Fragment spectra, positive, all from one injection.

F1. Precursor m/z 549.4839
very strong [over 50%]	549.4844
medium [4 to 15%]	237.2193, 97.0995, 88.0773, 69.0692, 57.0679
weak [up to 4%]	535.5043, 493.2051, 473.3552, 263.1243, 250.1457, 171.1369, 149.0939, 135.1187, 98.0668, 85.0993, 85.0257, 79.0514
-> Tentative composition C35H65O4+. RT 36.3 min.

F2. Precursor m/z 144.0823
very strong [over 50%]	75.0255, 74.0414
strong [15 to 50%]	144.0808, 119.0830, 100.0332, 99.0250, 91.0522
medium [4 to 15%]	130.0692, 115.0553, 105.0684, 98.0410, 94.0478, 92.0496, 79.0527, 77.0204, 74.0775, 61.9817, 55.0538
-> Losses from the precursor: C2H7N to 99.0250, C2H6O to 98.0410. Low-mass fragments fit 92.0496 C6H6N+, 55.0538 C4H7+. No formula scored well. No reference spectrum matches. RT 39.8 min.

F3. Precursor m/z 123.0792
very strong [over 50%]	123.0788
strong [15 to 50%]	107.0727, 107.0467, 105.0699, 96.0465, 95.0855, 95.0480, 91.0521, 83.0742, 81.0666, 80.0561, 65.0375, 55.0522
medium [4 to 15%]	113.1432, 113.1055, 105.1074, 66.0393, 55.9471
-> Ion formula C8H11O+; adduct and structure open. Much of the strong signal is not assigned to this ion. RT 38.2 min.

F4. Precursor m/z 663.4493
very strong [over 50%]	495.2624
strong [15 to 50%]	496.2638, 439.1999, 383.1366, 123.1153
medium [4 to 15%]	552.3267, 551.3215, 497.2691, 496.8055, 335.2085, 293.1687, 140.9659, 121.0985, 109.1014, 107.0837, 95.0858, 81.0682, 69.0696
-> [M+H]+ of C42H63O4P; probably Tris(2,4-di-tert-butylphenyl)phosphate, CC(C)(C)c1ccc(OP(=O)(Oc2ccc(C(C)(C)C)cc2C(C)(C)C)Oc2ccc(C(C)(C)C)cc2C(C)(C)C)c(C(C)(C)C)c1 or a near isomer. (p = 0.81). RT 39.6 min.
Peak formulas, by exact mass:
  551.3215 = C34H48O4P+
  495.2624 = C30H40O4P+
  439.1999 = C26H32O4P+
  383.1366 = C22H24O4P+
  123.1153 = C9H15+
  107.0837 = C8H11+
  81.0682 = C6H9+
  69.0696 = C5H9+
Possible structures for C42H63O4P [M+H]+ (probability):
  Tris(2,4-di-tert-butylphenyl)phosphate, CC(C)(C)c1ccc(OP(=O)(Oc2ccc(C(C)(C)C)cc2C(C)(C)C)Oc2ccc(C(C)(C)C)cc2C(C)(C)C)c(C(C)(C)C)c1, p=0.50
  tris(3,5-ditert-butylphenyl) phosphate, CC(C)(C)c1cc(OP(=O)(Oc2cc(C(C)(C)C)cc(C(C)(C)C)c2)Oc2cc(C(C)(C)C)cc(C(C)(C)C)c2)cc(C(C)(C)C)c1, p=0.08
  tris(3,4-ditert-butylphenyl) phosphate, CC(C)(C)c1ccc(OP(=O)(Oc2ccc(C(C)(C)C)c(C(C)(C)C)c2)Oc2ccc(C(C)(C)C)c(C(C)(C)C)c2)cc1C(C)(C)C, p=0.05
  tris(2,5-ditert-butylphenyl) phosphate, CC(C)(C)c1ccc(C(C)(C)C)c(OP(=O)(Oc2cc(C(C)(C)C)ccc2C(C)(C)C)Oc2cc(C(C)(C)C)ccc2C(C)(C)C)c1, p=0.04
  something else, p=0.33

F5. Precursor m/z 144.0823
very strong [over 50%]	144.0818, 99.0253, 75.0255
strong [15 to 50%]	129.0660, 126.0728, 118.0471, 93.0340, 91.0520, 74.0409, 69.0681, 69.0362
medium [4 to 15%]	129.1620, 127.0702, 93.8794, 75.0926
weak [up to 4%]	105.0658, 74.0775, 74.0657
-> Losses from the precursor: H2O to 126.0728, C2H7N to 99.0253. No formula scored well. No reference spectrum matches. RT 39.1 min.

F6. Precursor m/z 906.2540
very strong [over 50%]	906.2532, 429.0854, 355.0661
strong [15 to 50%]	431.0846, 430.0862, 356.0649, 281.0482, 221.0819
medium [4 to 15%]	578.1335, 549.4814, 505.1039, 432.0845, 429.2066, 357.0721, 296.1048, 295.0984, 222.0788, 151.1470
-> Low-mass fragments fit 151.1470 C11H19+. No formula scored well. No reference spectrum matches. RT 39.1 min.

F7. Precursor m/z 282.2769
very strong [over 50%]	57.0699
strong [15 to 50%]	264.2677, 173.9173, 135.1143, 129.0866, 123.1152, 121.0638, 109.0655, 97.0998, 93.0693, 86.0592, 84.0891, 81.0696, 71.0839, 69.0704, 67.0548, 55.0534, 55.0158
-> Tentatively the lipid FA 18:1 amide (C18H35NO, [M+H]+). RT 36.6 min.

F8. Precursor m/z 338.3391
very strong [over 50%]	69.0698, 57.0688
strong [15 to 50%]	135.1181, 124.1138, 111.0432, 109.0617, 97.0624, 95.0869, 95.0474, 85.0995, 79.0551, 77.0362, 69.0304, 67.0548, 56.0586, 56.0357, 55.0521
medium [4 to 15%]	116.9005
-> Ion formula C22H44NO+; adduct and structure open. A better scan would help confirm this. RT 38.4 min.

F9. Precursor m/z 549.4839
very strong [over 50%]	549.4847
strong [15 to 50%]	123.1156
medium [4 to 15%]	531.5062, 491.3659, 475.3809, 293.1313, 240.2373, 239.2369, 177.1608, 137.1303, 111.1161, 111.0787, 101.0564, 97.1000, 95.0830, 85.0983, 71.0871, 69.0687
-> Tentative composition C35H65O4+. RT 38.5 min.

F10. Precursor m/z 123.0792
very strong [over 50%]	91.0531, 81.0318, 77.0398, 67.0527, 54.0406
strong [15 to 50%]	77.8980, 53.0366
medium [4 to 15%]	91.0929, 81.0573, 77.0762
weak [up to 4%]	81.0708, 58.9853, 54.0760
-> Ion C8H11O+, likely [M+H]+ of C8H10O; structure open. (p = 0.86). RT 37.3 min.
Peak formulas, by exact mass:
  91.0531 = C7H7+ loss of CH4O
  81.0318 = C5H5O+ loss of C3H6
  67.0527 = C5H7+ loss of C3H4O
Possible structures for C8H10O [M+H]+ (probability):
  2-Methylanisole, COc1ccccc1C, p=0.11
  1-(2,2-dimethylcyclopropyl)prop-2-yn-1-one, C#CC(=O)C1CC1(C)C, p=0.03
  something else, p=0.86

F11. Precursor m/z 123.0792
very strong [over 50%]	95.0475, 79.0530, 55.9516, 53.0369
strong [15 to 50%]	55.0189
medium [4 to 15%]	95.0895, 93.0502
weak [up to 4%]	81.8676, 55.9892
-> Tentative composition C8H11O+. A better scan would help confirm this. RT 36.9 min.

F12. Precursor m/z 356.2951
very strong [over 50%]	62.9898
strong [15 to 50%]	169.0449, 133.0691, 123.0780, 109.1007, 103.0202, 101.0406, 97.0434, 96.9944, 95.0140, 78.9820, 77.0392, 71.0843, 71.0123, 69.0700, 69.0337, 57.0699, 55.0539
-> Tentative formulas, best first: C21H42NOS+ (score 0.67, explains 55%). Top candidate: [M+H]+ of C21H41NOS. Under C21H42NOS+: fragment formulas: 109.1007 C8H13+, 103.0202 C4H7OS+, 101.0406 C5H9S+, 71.0843 C5H11+, 69.0700 C5H9+, 69.0337 C4H5O+, 62.9898 CH3OS+, 57.0699 C4H9+, 55.0539 C4H7+. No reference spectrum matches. RT 36.5 min.

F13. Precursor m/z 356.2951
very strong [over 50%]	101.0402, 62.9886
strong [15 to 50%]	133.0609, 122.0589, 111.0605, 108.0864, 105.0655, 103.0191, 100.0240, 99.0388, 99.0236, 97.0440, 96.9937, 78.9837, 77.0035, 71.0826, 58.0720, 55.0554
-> No formula scored well. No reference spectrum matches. RT 35.1 min.

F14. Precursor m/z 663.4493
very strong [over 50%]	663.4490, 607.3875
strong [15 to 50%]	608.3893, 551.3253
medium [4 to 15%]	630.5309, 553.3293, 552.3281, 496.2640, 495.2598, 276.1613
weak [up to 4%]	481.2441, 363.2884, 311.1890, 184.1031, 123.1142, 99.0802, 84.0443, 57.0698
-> [M+H]+ of C42H63O4P, probably Tris(2,4-di-tert-butylphenyl)phosphate, CC(C)(C)c1ccc(OP(=O)(Oc2ccc(C(C)(C)C)cc2C(C)(C)C)Oc2ccc(C(C)(C)C)cc2C(C)(C)C)c(C(C)(C)C)c1. (p = 0.84). RT 39.2 min.
Peak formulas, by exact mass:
  663.4490 = C42H64O4P+ (precursor)
  607.3875 = C38H56O4P+ loss of C4H8
  551.3253 = C34H48O4P+
  495.2598 = C30H40O4P+
Possible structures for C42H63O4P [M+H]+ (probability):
  Tris(2,4-di-tert-butylphenyl)phosphate, CC(C)(C)c1ccc(OP(=O)(Oc2ccc(C(C)(C)C)cc2C(C)(C)C)Oc2ccc(C(C)(C)C)cc2C(C)(C)C)c(C(C)(C)C)c1, p=0.84
  something else, p=0.16

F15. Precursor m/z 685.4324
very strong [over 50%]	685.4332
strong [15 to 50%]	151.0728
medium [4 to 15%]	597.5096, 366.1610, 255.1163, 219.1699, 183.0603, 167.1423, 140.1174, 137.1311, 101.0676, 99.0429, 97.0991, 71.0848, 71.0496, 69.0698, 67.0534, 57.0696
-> Low-mass fragments fit 167.1423 C11H19O+, 137.1311 C10H17+, 71.0848 C5H11+, 69.0698 C5H9+, 67.0534 C5H7+, 57.0696 C4H9+. No formula scored well. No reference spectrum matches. RT 39.1 min.

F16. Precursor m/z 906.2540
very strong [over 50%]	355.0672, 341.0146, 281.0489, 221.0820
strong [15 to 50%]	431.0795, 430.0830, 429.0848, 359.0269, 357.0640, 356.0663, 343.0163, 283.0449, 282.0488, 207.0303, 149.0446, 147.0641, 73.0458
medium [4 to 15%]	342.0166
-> No formula scored well. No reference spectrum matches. RT 38.6 min.

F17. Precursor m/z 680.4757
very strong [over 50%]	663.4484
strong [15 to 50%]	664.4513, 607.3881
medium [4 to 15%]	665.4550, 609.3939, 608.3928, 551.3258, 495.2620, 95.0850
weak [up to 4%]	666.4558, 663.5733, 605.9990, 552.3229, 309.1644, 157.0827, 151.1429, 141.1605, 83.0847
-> [M+NH4]+ of C42H63O4P; best candidate, uncertain: Tris(2,4-di-tert-butylphenyl)phosphate, CC(C)(C)c1ccc(OP(=O)(Oc2ccc(C(C)(C)C)cc2C(C)(C)C)Oc2ccc(C(C)(C)C)cc2C(C)(C)C)c(C(C)(C)C)c1. This ion alone may not settle the call. (p = 0.50). RT 39.2 min.
Peak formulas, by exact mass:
  663.4484 = C42H64O4P+ loss of NH3
  607.3881 = C38H56O4P+ loss of C4H11N
  551.3258 = C34H48O4P+
  495.2620 = C30H40O4P+
  95.0850 = C7H11+

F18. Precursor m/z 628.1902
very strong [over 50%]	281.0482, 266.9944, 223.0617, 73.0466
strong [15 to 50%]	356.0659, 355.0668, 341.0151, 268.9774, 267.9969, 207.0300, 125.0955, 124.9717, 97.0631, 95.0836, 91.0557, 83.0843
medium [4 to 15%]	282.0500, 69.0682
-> Low-mass fragments fit 125.0955 C8H13O+, 83.0843 C6H11+. No formula scored well. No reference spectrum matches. RT 36.9 min.

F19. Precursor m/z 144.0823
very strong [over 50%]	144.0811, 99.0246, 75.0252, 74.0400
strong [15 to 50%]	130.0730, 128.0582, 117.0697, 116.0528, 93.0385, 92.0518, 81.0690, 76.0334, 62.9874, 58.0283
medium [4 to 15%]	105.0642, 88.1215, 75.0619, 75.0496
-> Losses from the precursor: C2H7N to 99.0246. Low-mass fragments fit 117.0697 C9H9+, 81.0690 C6H9+. No formula scored well. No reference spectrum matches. RT 38.1 min.

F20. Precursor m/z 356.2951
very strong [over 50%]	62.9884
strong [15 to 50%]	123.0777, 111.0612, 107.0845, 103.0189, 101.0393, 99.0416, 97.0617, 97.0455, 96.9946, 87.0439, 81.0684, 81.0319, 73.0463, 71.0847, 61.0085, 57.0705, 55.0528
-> Low-mass fragments fit 107.0845 C8H11+, 87.0439 C4H7O2+, 71.0847 C5H11+, 55.0528 C4H7+. No formula scored well. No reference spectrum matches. RT 37.5 min.

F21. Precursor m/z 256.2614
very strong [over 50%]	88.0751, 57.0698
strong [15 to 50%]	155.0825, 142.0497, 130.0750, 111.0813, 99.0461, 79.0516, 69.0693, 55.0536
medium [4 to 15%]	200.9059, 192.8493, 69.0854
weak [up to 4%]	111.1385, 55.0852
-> Ion C16H34NO+, likely [M+H]+ of C16H33NO; structure open. (p = 0.81). RT 39.5 min.
Peak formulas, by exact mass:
  88.0751 = C4H10NO+
  69.0693 = C5H9+
  57.0698 = C4H9+
  55.0536 = C4H7+
Possible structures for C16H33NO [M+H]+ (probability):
  Palmitamide, CCCCCCCCCCCCCCCC(N)=O, p=0.44
  something else, p=0.56

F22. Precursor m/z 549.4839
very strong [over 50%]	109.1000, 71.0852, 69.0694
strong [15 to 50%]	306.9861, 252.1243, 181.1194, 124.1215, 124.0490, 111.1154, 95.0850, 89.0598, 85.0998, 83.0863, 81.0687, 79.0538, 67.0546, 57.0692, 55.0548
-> Ion C35H65O4+, likely [M+H-H2O]+ of C35H66O5; structure open. Class: Glycerolipids. A better scan would help confirm this. (p = 0.90). RT 39.9 min.
Peak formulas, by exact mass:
  111.1154 = C8H15+
  109.1000 = C8H13+
  95.0850 = C7H11+
  85.0998 = C6H13+
  81.0687 = C6H9+
  79.0538 = C6H7+
  71.0852 = C5H11+
  69.0694 = C5H9+
  67.0546 = C5H7+
  57.0692 = C4H9+
  55.0548 = C4H7+

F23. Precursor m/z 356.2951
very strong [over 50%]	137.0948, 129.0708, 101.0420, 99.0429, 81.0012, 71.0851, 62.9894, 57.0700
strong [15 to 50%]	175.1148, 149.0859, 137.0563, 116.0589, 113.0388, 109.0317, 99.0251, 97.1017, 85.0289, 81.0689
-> Low-mass fragments fit 81.0689 C6H9+, 71.0851 C5H11+, 57.0700 C4H9+. No formula scored well. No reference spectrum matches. RT 36.0 min.

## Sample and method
Source: Brachypodium distachyon
Instrument: 6520 Quadrupole Time-of-Flight LC/MS
Run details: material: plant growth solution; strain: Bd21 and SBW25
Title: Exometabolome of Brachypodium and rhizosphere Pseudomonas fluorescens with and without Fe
